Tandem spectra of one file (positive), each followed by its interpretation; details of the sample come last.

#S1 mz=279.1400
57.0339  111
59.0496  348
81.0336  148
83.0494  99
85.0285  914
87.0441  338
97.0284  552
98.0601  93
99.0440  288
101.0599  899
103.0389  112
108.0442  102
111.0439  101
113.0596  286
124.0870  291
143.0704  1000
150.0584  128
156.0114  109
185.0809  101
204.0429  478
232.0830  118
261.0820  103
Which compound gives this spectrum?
Fragments with one fitting formula: 124.0870 C6H10N3+, 113.0596 C6H9O2+, 111.0439 C6H7O2+, 101.0599 C5H9O2+, 99.0440 C5H7O2+, 97.0284 C5H5O2+, 87.0441 C4H7O2+, 85.0285 C4H5O2+, 83.0494 C5H7O+, 81.0336 C5H5O+, 59.0496 C3H7O+, 57.0339 C3H5O+. No confident formula. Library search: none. Retention time: 0.5 min.

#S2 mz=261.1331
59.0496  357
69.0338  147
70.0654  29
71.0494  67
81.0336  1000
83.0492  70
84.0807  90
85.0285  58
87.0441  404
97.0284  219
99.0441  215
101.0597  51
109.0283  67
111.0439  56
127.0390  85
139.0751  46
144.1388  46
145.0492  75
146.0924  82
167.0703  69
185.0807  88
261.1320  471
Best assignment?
C12H21O6+; most likely C12H20O6 as [M+H]+. No structure assigned. Estimated probability 0.85. Retention time: 0.4 min.
Annotated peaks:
- 59.0496: C3H7O+
- 69.0338: C4H5O+
- 71.0494: C4H7O+
- 81.0336: C5H5O+
- 83.0492: C5H7O+
- 85.0285: C4H5O2+
- 87.0441: C4H7O2+
- 97.0284: C5H5O2+
- 99.0441: C5H7O2+
- 101.0597: C5H9O2+
- 109.0283: C6H5O2+
- 111.0439: C6H7O2+
- 127.0390: C6H7O3+
- 139.0751: C8H11O2+
- 145.0492: C6H9O4+
- 167.0703: C9H11O3+
- 185.0807: C9H13O4+
- 261.1320: precursor

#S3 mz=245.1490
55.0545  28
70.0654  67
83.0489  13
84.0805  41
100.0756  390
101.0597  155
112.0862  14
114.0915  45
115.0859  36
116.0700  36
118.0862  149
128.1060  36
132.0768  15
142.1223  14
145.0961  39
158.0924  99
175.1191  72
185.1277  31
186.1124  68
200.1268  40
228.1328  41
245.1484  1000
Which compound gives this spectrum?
C11H21N2O4+; most likely C11H20N2O4 as [M+H]+. No structure assigned. Estimated probability 0.82. Retention time: 0.5 min.
Annotated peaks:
- 55.0545: C4H7+
- 70.0654: C4H8N+
- 84.0805: C5H10N+
- 100.0756: C5H10NO+
- 101.0597: C5H9O2+
- 114.0915: C6H12NO+
- 115.0859: C5H11N2O+
- 116.0700: C5H10NO2+
- 118.0862: C5H12NO2+
- 128.1060: C7H14NO+
- 185.1277: C9H17N2O2+
- 186.1124: C9H16NO3+
- 245.1484: precursor

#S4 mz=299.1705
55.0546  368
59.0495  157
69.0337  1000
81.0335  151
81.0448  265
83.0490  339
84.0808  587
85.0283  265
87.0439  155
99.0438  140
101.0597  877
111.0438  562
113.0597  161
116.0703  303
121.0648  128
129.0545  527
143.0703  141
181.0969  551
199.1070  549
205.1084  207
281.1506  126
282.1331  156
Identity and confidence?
Fragments with one fitting formula: 116.0703 C5H10NO2+, 99.0438 C5H7O2+, 87.0439 C4H7O2+, 85.0283 C4H5O2+, 84.0808 C5H10N+, 83.0490 C5H7O+, 81.0448 C4H5N2+, 81.0335 C5H5O+, 69.0337 C4H5O+, 59.0495 C3H7O+, 55.0546 C4H7+. Possible markers: 84.0808 (lysine or pipecolate immonium). Ranked ion formulas (unconfirmed): C13H23N4O4+ (score 0.31, explains 100%). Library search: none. Retention time: 0.5 min.

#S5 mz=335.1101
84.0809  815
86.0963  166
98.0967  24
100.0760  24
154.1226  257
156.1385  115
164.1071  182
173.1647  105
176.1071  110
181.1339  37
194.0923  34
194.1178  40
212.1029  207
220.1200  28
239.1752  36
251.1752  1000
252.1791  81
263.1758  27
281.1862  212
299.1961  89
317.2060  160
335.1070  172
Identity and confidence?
Fragments with one fitting formula: 164.1071 C10H14NO+, 156.1385 C9H18NO+, 154.1226 C9H16NO+, 86.0963 C5H12N+, 84.0809 C5H10N+. Possible markers: 86.0963 (leucine or isoleucine immonium), 84.0809 (lysine or pipecolate immonium). No confident formula. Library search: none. Retention time: 0.4 min.

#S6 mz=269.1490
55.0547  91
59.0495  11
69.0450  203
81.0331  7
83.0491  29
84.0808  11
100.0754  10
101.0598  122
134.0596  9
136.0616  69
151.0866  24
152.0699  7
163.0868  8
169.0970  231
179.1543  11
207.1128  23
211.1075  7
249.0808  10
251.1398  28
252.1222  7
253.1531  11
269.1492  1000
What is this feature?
Tentative composition C13H21N2O4+. This scan alone may not settle the call. Estimated probability 0.79. Retention time: 0.5 min.
Annotated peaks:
- 55.0547: C4H7+
- 59.0495: C3H7O+
- 69.0450: C3H5N2+
- 83.0491: C5H7O+
- 84.0808: C5H10N+
- 100.0754: C5H10NO+
- 101.0598: C5H9O2+
- 134.0596: C8H8NO+
- 151.0866: C8H11N2O+
- 169.0970: C8H13N2O2+
- 179.1543: C11H19N2+
- 207.1128: C11H15N2O2+
- 251.1398: C13H19N2O3+
- 269.1492: precursor

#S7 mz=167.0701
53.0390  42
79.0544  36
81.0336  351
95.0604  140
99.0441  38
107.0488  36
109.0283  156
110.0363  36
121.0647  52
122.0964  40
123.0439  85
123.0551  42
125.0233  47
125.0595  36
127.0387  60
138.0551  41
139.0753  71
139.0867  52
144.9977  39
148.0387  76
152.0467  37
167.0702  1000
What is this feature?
C9H11O3+; most likely C9H10O3 as [M+H]+. No structure assigned. Estimated probability 0.81. Retention time: 0.5 min.
Annotated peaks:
- 53.0390: C4H5+
- 79.0544: C6H7+
- 81.0336: C5H5O+
- 99.0441: C5H7O2+
- 107.0488: C7H7O+
- 109.0283: C6H5O2+
- 110.0363: C6H6O2+•
- 121.0647: C8H9O+
- 123.0439: C7H7O2+
- 125.0233: C6H5O3+
- 125.0595: C7H9O2+
- 127.0387: C6H7O3+
- 139.0753: C8H11O2+
- 152.0467: C8H8O3+•
- 167.0702: precursor

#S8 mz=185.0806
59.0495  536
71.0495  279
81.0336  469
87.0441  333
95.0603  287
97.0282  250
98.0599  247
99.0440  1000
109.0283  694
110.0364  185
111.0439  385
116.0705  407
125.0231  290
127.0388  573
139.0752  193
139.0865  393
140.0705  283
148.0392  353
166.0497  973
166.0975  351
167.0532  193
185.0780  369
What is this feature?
Losses from the precursor: CH2O2 to 139.0752. Fragments with one fitting formula: 140.0705 C7H10NO2+, 139.0865 C7H11N2O+, 127.0388 C6H7O3+, 125.0231 C6H5O3+, 116.0705 C5H10NO2+, 111.0439 C6H7O2+, 109.0283 C6H5O2+, 99.0440 C5H7O2+, 97.0282 C5H5O2+, 95.0603 C5H7N2+, 87.0441 C4H7O2+, 81.0336 C5H5O+, 71.0495 C4H7O+, 59.0495 C3H7O+. No confident formula. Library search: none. Retention time: 0.4 min.

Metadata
Species: Homo sapiens
Instrument: Q Exactive
Treatment: sleep restriction/sleep loss
Method: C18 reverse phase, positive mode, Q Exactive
Material: stool
Time: visit 1
Extract: ethanol-water (9:1)
Study: ONR Primary - Stool
